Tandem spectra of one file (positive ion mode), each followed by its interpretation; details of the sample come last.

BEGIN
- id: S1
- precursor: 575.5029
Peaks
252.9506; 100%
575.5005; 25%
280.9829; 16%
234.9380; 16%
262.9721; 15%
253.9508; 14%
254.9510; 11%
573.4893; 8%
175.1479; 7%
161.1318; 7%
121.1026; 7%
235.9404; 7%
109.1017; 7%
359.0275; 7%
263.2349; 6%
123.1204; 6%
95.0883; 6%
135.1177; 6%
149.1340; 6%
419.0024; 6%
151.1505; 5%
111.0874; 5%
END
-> Fragments with one fitting formula: 161.1318 C12H17+, 109.1017 C8H13+. Elutes at 547 s.

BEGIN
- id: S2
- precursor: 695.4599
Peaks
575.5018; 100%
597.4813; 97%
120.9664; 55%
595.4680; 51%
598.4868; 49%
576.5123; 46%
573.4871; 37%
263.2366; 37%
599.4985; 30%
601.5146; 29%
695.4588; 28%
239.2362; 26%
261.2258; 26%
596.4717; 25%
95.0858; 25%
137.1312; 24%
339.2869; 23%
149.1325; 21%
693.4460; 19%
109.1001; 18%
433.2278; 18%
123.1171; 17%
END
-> Fragments: 575.5018 C35H68NaO4+, 573.4871 C35H66NaO4+. Ion C37H69NaO8P+, likely [M+Na]+ of C37H69O8P; structure open. Elutes at 511 s.

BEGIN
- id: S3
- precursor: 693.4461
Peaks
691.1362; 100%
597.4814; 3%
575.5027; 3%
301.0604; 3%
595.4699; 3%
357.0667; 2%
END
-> Tentative composition C37H67NaO8P+. Elutes at 557 s.

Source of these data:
Mass spectrometer: maXis
Run type: blank
Method: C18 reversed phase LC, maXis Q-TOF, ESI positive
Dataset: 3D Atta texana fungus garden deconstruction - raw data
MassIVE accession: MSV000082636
